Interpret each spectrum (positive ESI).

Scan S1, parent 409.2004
135.041 33
147.042 12 C9H7O2+
147.079 21 C10H11O+
149.022 26 C8H5O3+
161.061 13
163.076 20
173.094 17 C12H13O+
175.109 12 C12H15O+
189.090 75 C12H13O2+
190.094 17
191.106 33 C12H15O2+
203.069 100 C12H11O3+
204.071 16
205.085 33 C12H13O3+
215.070 20 C13H11O3+ (loss of C12H18O2)
281.079 30 C17H13O4+ (loss of C8H16O)
335.127 29 C21H19O4+ (loss of C4H10O)
337.143 26 C21H21O4+ (loss of C4H8O)
347.129 12
389.174 21
391.191 12
407.186 14
What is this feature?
Ion formula probably C25H29O5+. tR 371 s.
Ranked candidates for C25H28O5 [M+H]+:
C=C(C)C(O)Cc1cc(C(=O)C=Cc2ccc(O)c(CC=C(C)C)c2)c(O)cc1O (0.09)
CC(C)=CCc1c(O)ccc2c1OC1c3cc4c(cc3OCC21)OC(C)(C)C(O)C4 (0.07)
not listed (0.84)

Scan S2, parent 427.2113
123.043 19 C7H7O2+
135.042 17 C8H7O2+
137.058 24 C8H9O2+
147.043 12 C9H7O2+
149.023 20 C8H5O3+
149.058 34 C9H9O2+
163.038 19 C9H7O3+
171.080 19 C12H11O+
173.095 15 C12H13O+
175.038 29 C10H7O3+
179.106 12 C11H15O2+
189.090 46 C12H13O2+
191.105 100 C12H15O2+
192.109 11
201.090 12 C13H13O2+
203.105 24 C13H15O2+
205.085 10 C12H13O3+
229.085 8 C14H13O3+ (loss of C11H18O3)
231.100 24 C14H15O3+ (loss of C11H16O3)
279.065 18
297.074 25 C17H13O5+ (loss of C8H18O)
325.142 13 C20H21O4+ (loss of C5H10O2)
What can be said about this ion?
Ion formula probably C25H31O6+. This ion alone may not settle the call. tR 400 s.

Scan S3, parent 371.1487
119.048 8 C8H7O+
135.043 15 C8H7O2+
139.038 9 C7H7O3+
147.043 16 C9H7O2+
149.022 56 C8H5O3+
150.029 27
151.037 12 C8H7O3+
175.038 55 C10H7O3+ (loss of C11H16O3)
178.025 52
191.105 11 C12H15O2+ (loss of C9H8O4)
193.048 100 C10H9O4+ (loss of C11H14O2)
194.052 9
205.085 30 C12H13O3+ (loss of C9H10O3)
227.068 9 C14H11O3+ (loss of C7H12O3)
231.100 8 C14H15O3+ (loss of C7H8O3)
237.053 12 C15H9O3+ (loss of C6H14O3)
255.064 15 C15H11O4+ (loss of C6H12O2)
269.080 9 C16H13O4+ (loss of C5H10O2)
272.067 8
297.075 14 C17H13O5+ (loss of C4H10O)
315.086 12 C17H15O6+ (loss of C4H8)
329.137 14 C19H21O5+ (loss of C2H2O)
Best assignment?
Tentatively COc1c(C=CC(=O)c2cc(O)c(O)c(CC=C(C)C)c2)ccc(O)c1O or a related isomer (C21H22O6, [M+H]+). Likely class: Linear 1,3-diarylpropanoids. tR 334 s.
Ranked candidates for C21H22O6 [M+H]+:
COc1c(C=CC(=O)c2cc(O)c(O)c(CC=C(C)C)c2)ccc(O)c1O (0.40)
not listed (0.60)

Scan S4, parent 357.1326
123.044 15 C7H7O2+
133.027 72 C8H5O2+
135.043 27 C8H7O2+
147.042 11 C9H7O2+
150.029 19
151.037 44 C8H7O3+
159.043 20 C10H7O2+ (loss of C10H14O4)
167.031 10 C8H7O4+ (loss of C12H14O2)
175.111 32 C12H15O+ (loss of C8H6O5)
178.024 31
189.090 100 C12H13O2+ (loss of C8H8O4)
190.094 16
193.048 85 C10H9O4+ (loss of C10H12O2)
194.053 11
211.078 12
221.057 10 C15H9O2+ (loss of C5H12O4)
239.067 16 C15H11O3+ (loss of C5H10O3)
267.064 12 C16H11O4+ (loss of C4H10O2)
281.079 12 C17H13O4+ (loss of C3H8O2)
299.090 18 C17H15O5+ (loss of C3H6O)
313.142 24 C19H21O4+ (loss of CO2)
355.152 12
Best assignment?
Ion formula probably C20H21O6+. tR 345 s.
Ranked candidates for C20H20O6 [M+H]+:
COc1c(OCC=C(C)CC2C=C(C)C(=O)O2)ccc2ccc(=O)oc12 (0.14)
not listed (0.86)

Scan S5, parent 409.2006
149.022 100 C8H5O3+
150.025 8
151.037 14 C8H7O3+
163.038 15 C9H7O3+
167.032 13 C8H7O4+
173.095 13 C12H13O+
175.111 8 C12H15O+
191.032 8 C10H7O4+
203.069 16 C12H11O3+
205.085 17 C12H13O3+
211.074 7 C14H11O2+ (loss of C11H18O3)
223.074 11 C15H11O2+ (loss of C10H18O3)
238.061 11
239.068 10 C15H11O3+ (loss of C10H18O2)
251.069 24 C16H11O3+ (loss of C9H18O2)
279.137 9 C19H19O2+ (loss of C6H10O3)
294.124 11
307.132 41 C20H19O3+ (loss of C5H10O2)
308.136 8
335.127 5 C21H19O4+ (loss of C4H10O)
335.200 6 C23H27O2+ (loss of C2H2O3)
363.194 6 C24H27O3+ (loss of CH2O2)
Best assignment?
Tentatively 3-Hydroxyglabrol, CC(C)=CCc1cc(C2Oc3c(ccc(O)c3CC=C(C)C)C(=O)C2O)ccc1O or a related isomer (C25H28O5, [M+H]+). tR 391 s.

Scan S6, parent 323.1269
119.049 6 C8H7O+
121.062 6 C8H9O+
123.043 100 C7H7O2+
135.043 7 C8H7O2+ (loss of C12H12O2)
147.043 40 C9H7O2+ (loss of C11H12O2)
147.079 16 C10H11O+ (loss of C10H8O3)
149.058 41 C9H9O2+ (loss of C11H10O2)
163.038 9 C9H7O3+ (loss of C11H12O)
171.078 7 C12H11O+ (loss of C8H8O3)
173.057 8 C11H9O2+ (loss of C9H10O2)
187.074 9 C12H11O2+ (loss of C8H8O2)
189.090 35 C12H13O2+ (loss of C8H6O2)
213.090 6 C14H13O2+ (loss of C6H6O2)
267.064 16 C16H11O4+ (loss of C4H8)
280.073 6
303.102 12
305.082 6
306.088 16
307.095 30 C19H15O4+ (loss of CH4)
308.100 11
321.111 65
323.125 16 precursor
Best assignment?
C20H19O4+; most likely C20H18O4 as [M+H]+. No structure assigned. This scan alone may not settle the call. tR 392 s.

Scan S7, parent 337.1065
175.038 20 C10H7O3+ (loss of C10H10O2)
183.079 11 C13H11O+ (loss of C7H6O4)
201.053 11 C12H9O3+ (loss of C8H8O2)
211.075 9 C14H11O2+ (loss of C6H6O3)
227.069 10 C14H11O3+ (loss of C6H6O2)
239.069 62 C15H11O3+ (loss of C5H6O2)
240.073 10
253.085 8 C16H13O3+ (loss of C4H4O2)
255.063 18 C15H11O4+ (loss of C5H6O)
263.106 9 C18H15O2+ (loss of C2H2O3)
267.064 61 C16H11O4+ (loss of C4H6O)
268.068 10
281.081 8
281.116 34 C18H17O3+ (loss of C2O2)
283.059 47 C16H11O5+ (loss of C4H6)
291.100 11 C19H15O3+ (loss of CH2O2)
295.059 100 C17H11O5+ (loss of C3H6)
296.062 15
309.075 11 C18H13O5+ (loss of C2H4)
309.111 17 C19H17O4+ (loss of CO)
319.095 13 C20H15O4+ (loss of H2O)
337.106 49 precursor
What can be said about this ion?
C20H17O5+; most likely C20H16O5 as [M+H]+. No structure assigned. tR 333 s.
Ranked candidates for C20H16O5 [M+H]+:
CC1(C)C=Cc2c(ccc(-c3cc4ccc(O)cc4oc3=O)c2O)O1 (in silico) (0.14)
Glabrocoumarin, CC1(C)C=Cc2c(O)ccc(-c3cc4ccc(O)cc4oc3=O)c2O1 (0.11)
Glabrone, CC1(C)C=Cc2c(ccc(-c3coc4cc(O)ccc4c3=O)c2O)O1 (0.07)
not listed (0.68)

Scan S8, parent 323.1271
123.044 4
137.022 16 C7H5O3+ (loss of C13H14O)
163.038 4
165.068 3
171.078 4 C12H11O+ (loss of C8H8O3)
195.079 4
197.057 3
203.070 6 C12H11O3+ (loss of C8H8O)
212.079 3
213.053 6 C13H9O3+ (loss of C7H10O)
221.057 3
239.069 6 C15H11O3+ (loss of C5H8O)
267.065 100 C16H11O4+ (loss of C4H8)
268.068 21
269.046 3
269.070 3
279.059 3
303.103 6
305.077 5
306.089 9
321.111 43
323.127 27 precursor
Identity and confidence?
C20H19O4+; most likely C20H18O4 as [M+H]+. No structure assigned. tR 379 s.

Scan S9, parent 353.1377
121.064 3
137.058 5 C8H9O2+
147.043 4 C9H7O2+
149.022 3
149.058 4
153.054 6 C8H9O3+
165.017 6 C8H5O4+ (loss of C13H16O)
177.052 4
183.028 7 C8H7O5+ (loss of C13H14)
205.083 3
231.100 5 C14H15O3+ (loss of C7H6O2)
269.080 11 C16H13O4+ (loss of C5H8O)
270.086 3
281.079 15 C17H13O4+ (loss of C4H8O)
282.084 2
285.075 5 C16H13O5+ (loss of C5H8)
297.075 100 C17H13O5+ (loss of C4H8)
298.079 23
299.055 9
299.083 5
337.142 7
353.138 30 precursor
What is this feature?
C21H21O5+; most likely C21H20O5 as [M+H]+. No structure assigned. This scan alone may not settle the call. tR 370 s.

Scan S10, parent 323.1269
123.043 100 C7H7O2+
124.048 6
137.023 7 C7H5O3+ (loss of C13H14O)
147.042 9 C9H7O2+ (loss of C11H12O2)
149.057 6 C9H9O2+ (loss of C11H10O2)
185.057 5 C12H9O2+ (loss of C8H10O2)
189.091 22 C12H13O2+ (loss of C8H6O2)
211.074 9 C14H11O2+ (loss of C6H8O2)
213.053 9 C13H9O3+ (loss of C7H10O)
237.055 6
239.068 12 C15H11O3+ (loss of C5H8O)
263.069 5 C17H11O3+ (loss of C3H8O)
265.048 30 C16H9O4+ (loss of C4H10)
266.054 16
267.063 83 C16H11O4+ (loss of C4H8)
268.068 11
291.067 5
305.082 5
306.088 17
307.095 6 C19H15O4+ (loss of CH4)
321.111 76
323.124 17 precursor
What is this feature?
C20H19O4+; most likely C20H18O4 as [M+H]+. No structure assigned. tR 398 s.

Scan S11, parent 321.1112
123.043 16 C7H7O2+ (loss of C13H10O2)
135.044 5 C8H7O2+ (loss of C12H10O2)
137.022 40 C7H5O3+ (loss of C13H12O)
138.026 3
147.042 4 C9H7O2+ (loss of C11H10O2)
171.082 6
183.079 4 C13H11O+ (loss of C7H6O3)
189.088 5 C12H13O2+ (loss of C8H4O2)
211.074 5 C14H11O2+ (loss of C6H6O2)
237.053 4 C15H9O3+ (loss of C5H8O)
239.068 4 C15H11O3+ (loss of C5H6O)
267.064 20 C16H11O4+ (loss of C4H6)
279.064 18 C17H11O4+ (loss of C3H6)
280.066 5
291.066 5
293.115 4 C19H17O3+ (loss of CO)
303.099 8 C20H15O3+ (loss of H2O)
304.105 4
305.080 6 C19H13O4+ (loss of CH4)
306.088 16
307.094 7
321.111 100 precursor
Best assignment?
C20H17O4+; most likely C20H16O4 as [M+H]+. No structure assigned. Likely class: Isoflavonoids. tR 373 s.
Ranked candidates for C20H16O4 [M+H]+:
Corylin, CC1(C)C=Cc2cc(-c3coc4cc(O)ccc4c3=O)ccc2O1 (0.11)
not listed (0.89)

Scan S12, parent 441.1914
149.022 100 C8H5O3+
150.025 10
165.016 44 C8H5O4+
166.016 8
167.034 14
173.096 7 C12H13O+
179.034 7 C9H7O4+
189.090 20 C12H13O2+
191.106 16 C12H15O2+
205.085 20 C12H13O3+
221.078 7 C12H13O4+
237.076 10 C12H13O5+
311.051 8 C17H11O6+ (loss of C8H18O)
313.068 7 C17H13O6+ (loss of C8H16O)
319.097 6
349.106 7
365.104 10
367.117 26 C21H19O6+ (loss of C4H10O)
383.087 12
385.132 11
421.159 9
439.175 6
What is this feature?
Ion formula probably C25H29O7+. tR 367 s.

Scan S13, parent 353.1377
121.063 5 C8H9O+
134.035 4
137.058 15 C8H9O2+
149.021 6 C8H5O3+
153.057 5
165.019 3
175.036 2
203.070 6 C12H11O3+ (loss of C9H10O2)
205.084 3
237.054 4
265.049 6 C16H9O4+ (loss of C5H12O)
269.037 2
281.076 2
282.052 15
283.055 3
297.074 100 C17H13O5+ (loss of C4H8)
298.077 19
299.054 26
309.073 2
338.111 3
351.120 10
353.135 17 precursor
Best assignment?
C21H21O5+; most likely C21H20O5 as [M+H]+. No structure assigned. tR 364 s.
Ranked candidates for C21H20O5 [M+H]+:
CC(C)=CCc1c(O)cc2oc(-c3ccc(C)cc3)c(O)c(=O)c2c1O (0.05)
Gancaonin G, COc1cc2occ(-c3ccc(O)cc3)c(=O)c2c(O)c1CC=C(C)C (0.04)
Gancaonin A, COc1ccc(-c2coc3cc(O)c(CC=C(C)C)c(O)c3c2=O)cc1 (0.03)
not listed (0.88)

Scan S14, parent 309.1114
123.043 10 C7H7O2+ (loss of C12H10O2)
137.023 9 C7H5O3+ (loss of C12H12O)
149.023 16 C8H5O3+ (loss of C11H12O)
171.080 8 C12H11O+ (loss of C7H6O3)
211.075 11 C14H11O2+ (loss of C5H6O2)
227.069 10 C14H11O3+ (loss of C5H6O)
239.069 36 C15H11O3+ (loss of C4H6O)
239.103 8 C16H15O2+ (loss of C3H2O2)
240.073 8
248.082 7
253.122 6 C17H17O2+ (loss of C2O2)
255.064 11 C15H11O4+ (loss of C4H6)
263.106 14 C18H15O2+ (loss of CH2O2)
265.084 11 C17H13O3+ (loss of C2H4O)
266.057 30
266.092 15
267.061 7
281.117 100 C18H17O3+ (loss of CO)
282.119 19
293.079 40 C18H13O4+ (loss of CH4)
294.085 14
309.111 25 precursor
Identity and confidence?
C19H17O4+; most likely C19H16O4 as [M+H]+. No structure assigned. tR 373 s.
Ranked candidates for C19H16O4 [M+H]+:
4-(7,7-dimethylfuro[2,3-f]chromen-2-yl)benzene-1,3-diol, CC1(C)C=Cc2c(ccc3cc(-c4ccc(O)cc4O)oc23)O1 (0.08)
5-(7,7-dimethylfuro[2,3-f]chromen-2-yl)benzene-1,3-diol, CC1(C)C=Cc2c(ccc3cc(-c4cc(O)cc(O)c4)oc23)O1 (0.06)
not listed (0.86)

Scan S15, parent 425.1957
149.021 79 C8H5O3+
155.084 25 C12H11+
158.072 10
161.058 10 C10H9O2+
167.033 9 C8H7O4+
173.095 89 C12H13O+
174.100 11
189.090 26 C12H13O2+
191.105 100 C12H15O2+
192.110 13
203.071 47
205.085 10 C12H13O3+
221.079 45 C12H13O4+
222.082 10
229.087 10
231.102 10 C14H15O3+ (loss of C11H14O3)
333.115 9
335.129 14
351.121 14 C21H19O5+ (loss of C4H10O)
353.140 17
407.184 17 C25H27O5+ (loss of H2O)
425.195 12 precursor
What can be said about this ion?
C25H29O6+; most likely C25H28O6 as [M+H]+. No structure assigned. tR 343 s.

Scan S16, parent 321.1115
81.069 2
103.053 4
107.048 3
121.064 17 C8H9O+
123.043 75 C7H7O2+ (loss of C13H10O2)
135.043 2
143.085 2
145.063 3
147.043 12 C9H7O2+ (loss of C11H10O2)
147.079 19 C10H11O+ (loss of C10H6O3)
149.058 100 C9H9O2+ (loss of C11H8O2)
161.058 2
161.095 3
171.079 8 C12H11O+ (loss of C8H6O3)
173.058 2
174.066 4
189.090 55 C12H13O2+ (loss of C8H4O2)
197.094 2
203.105 6
215.105 7
267.063 6 C16H11O4+ (loss of C4H6)
321.111 8 precursor
Identity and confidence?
Ion formula probably C20H17O4+. tR 384 s.

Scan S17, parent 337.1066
149.022 2
161.022 2
181.064 1
203.069 12 C12H11O3+ (loss of C8H6O2)
204.073 1
211.038 2
227.069 2
237.054 2
239.069 3
255.064 2
265.049 2
267.064 3
281.116 2
283.059 100 C16H11O5+ (loss of C4H6)
284.063 11
295.059 4 C17H11O5+ (loss of C3H6)
337.106 3 precursor
Identity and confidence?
Ion formula probably C20H17O5+. tR 335 s.

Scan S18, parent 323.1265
123.044 7 C7H7O2+
135.042 4
147.042 8 C9H7O2+ (loss of C11H12O2)
197.058 3
211.074 7 C14H11O2+ (loss of C6H8O2)
213.053 3
239.070 5 C15H11O3+ (loss of C5H8O)
265.048 4 C16H9O4+ (loss of C4H10)
267.064 100 C16H11O4+ (loss of C4H8)
268.067 16
277.083 3
279.064 4 C17H11O4+ (loss of C3H8)
289.087 5
293.115 4
297.113 5
303.102 3
305.082 4
306.087 10
308.067 5
309.073 4
321.111 31
323.126 17 precursor
Best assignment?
C20H19O4+; most likely C20H18O4 as [M+H]+. No structure assigned. tR 340 s.

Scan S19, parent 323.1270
123.041 14
135.043 11 C8H7O2+ (loss of C12H12O2)
137.022 75 C7H5O3+ (loss of C13H14O)
147.042 9 C9H7O2+ (loss of C11H12O2)
152.062 6
170.072 5
171.080 14 C12H11O+ (loss of C8H8O3)
189.091 6 C12H13O2+ (loss of C8H6O2)
195.080 12 C14H11O+ (loss of C6H8O3)
211.076 6
213.091 22
266.058 7
267.065 69 C16H11O4+ (loss of C4H8)
268.069 13
279.063 13 C17H11O4+ (loss of C3H8)
291.060 6
303.103 10
305.077 14
306.088 20
307.088 6
321.111 100
323.125 40 precursor
Best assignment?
C20H19O4+; most likely C20H18O4 as [M+H]+. No structure assigned. tR 378 s.

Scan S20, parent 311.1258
149.022 7 C8H5O3+ (loss of C11H14O)
157.062 6 C11H9O+ (loss of C8H10O3)
171.077 10
181.062 12
185.058 12 C12H9O2+ (loss of C7H10O2)
187.074 6 C12H11O2+ (loss of C7H8O2)
197.057 12 C13H9O2+ (loss of C6H10O2)
198.066 14
199.075 9 C13H11O2+ (loss of C6H8O2)
209.060 10
210.066 7
211.067 7
226.062 6
227.069 76 C14H11O3+ (loss of C5H8O)
228.072 11
239.065 19
254.056 55
255.064 100 C15H11O4+ (loss of C4H8)
256.065 12
265.080 6
266.052 7
281.113 13 C18H17O3+ (loss of CH2O)
Which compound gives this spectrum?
C19H19O4+; most likely C19H18O4 as [M+H]+. No structure assigned. tR 351 s.

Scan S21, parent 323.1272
123.043 72 C7H7O2+
147.042 14 C9H7O2+ (loss of C11H12O2)
149.020 5
149.057 8
185.058 7 C12H9O2+ (loss of C8H10O2)
189.088 14 C12H13O2+ (loss of C8H6O2)
211.074 5 C14H11O2+ (loss of C6H8O2)
213.051 6 C13H9O3+ (loss of C7H10O)
237.052 11 C15H9O3+ (loss of C5H10O)
239.068 9 C15H11O3+ (loss of C5H8O)
265.049 84 C16H9O4+ (loss of C4H10)
266.055 32
267.064 69 C16H11O4+ (loss of C4H8)
268.067 11
277.047 9
277.085 6 C18H13O3+ (loss of C2H6O)
291.066 5
303.102 6
305.080 7
306.088 20
321.112 100
323.128 23 precursor
What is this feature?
C20H19O4+; most likely C20H18O4 as [M+H]+. No structure assigned. tR 400 s.

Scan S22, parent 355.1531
135.040 7
137.058 13 C8H9O2+
149.023 8 C8H5O3+
151.038 6 C8H7O3+
153.054 11 C8H9O3+
165.018 90 C8H5O4+ (loss of C13H18O)
189.089 6 C12H13O2+ (loss of C9H10O3)
213.090 8 C14H13O2+ (loss of C7H10O3)
241.050 7
241.088 27
242.092 7
256.072 5
269.080 100 C16H13O4+ (loss of C5H10O)
270.085 16
281.080 22 C17H13O4+ (loss of C4H10O)
297.039 8
297.075 17 C17H13O5+ (loss of C4H10)
297.148 6 C19H21O3+ (loss of C2H2O2)
299.053 58
300.056 13
301.067 12
325.139 5 C20H21O4+ (loss of CH2O)
Annotation?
Ion formula probably C21H23O5+. tR 366 s.

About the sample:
Source given for the study: food metagenome
Mass spectrometer: maXis
Material: food and beverage
Extract: ethanol
Method: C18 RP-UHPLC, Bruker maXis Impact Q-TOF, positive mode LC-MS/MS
Dataset: Global Foodomics dataset 3500
Repository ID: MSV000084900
